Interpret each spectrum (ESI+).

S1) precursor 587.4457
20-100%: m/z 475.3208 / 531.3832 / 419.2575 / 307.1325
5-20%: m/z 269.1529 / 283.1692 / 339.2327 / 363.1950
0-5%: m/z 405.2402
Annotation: Precursor loses C4H8 to 531.3832. Tentative formulas, best first: C40H59O3+ (88% of fragment height). Under C40H59O3+: assigned ions: 531.3832 C36H51O3+, 475.3208 C32H43O3+, 419.2575 C28H35O3+, 405.2402 C27H33O3+, 363.1950 C24H27O3+, 339.2327 C23H31O2+, 307.1325 C20H19O3+, 283.1692 C19H23O2+, 269.1529 C18H21O2+. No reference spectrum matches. Elutes at 15.4 min.

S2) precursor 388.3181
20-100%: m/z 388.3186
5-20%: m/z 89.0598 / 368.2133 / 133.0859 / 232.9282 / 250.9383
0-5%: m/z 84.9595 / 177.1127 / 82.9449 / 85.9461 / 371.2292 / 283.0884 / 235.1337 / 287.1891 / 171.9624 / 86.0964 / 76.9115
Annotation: Composition C23H43NNaO2+; not identified further. Another ion of the same compound would help confirm this. Elutes at 15.5 min.

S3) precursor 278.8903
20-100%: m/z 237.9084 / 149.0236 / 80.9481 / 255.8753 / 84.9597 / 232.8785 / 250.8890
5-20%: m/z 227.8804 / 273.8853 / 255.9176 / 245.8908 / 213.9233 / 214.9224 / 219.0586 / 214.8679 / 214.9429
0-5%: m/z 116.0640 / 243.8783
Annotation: Likely inorganic or metal-containing ion. Elutes at 15.8 min.

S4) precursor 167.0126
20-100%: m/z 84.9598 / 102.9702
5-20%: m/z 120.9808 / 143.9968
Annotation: Likely inorganic or metal-containing ion. Elutes at 16.2 min.

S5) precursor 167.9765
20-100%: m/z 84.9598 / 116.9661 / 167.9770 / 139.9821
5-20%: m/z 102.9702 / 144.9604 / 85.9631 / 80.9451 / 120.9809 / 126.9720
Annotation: Likely inorganic or metal-containing ion. Elutes at 16.5 min.
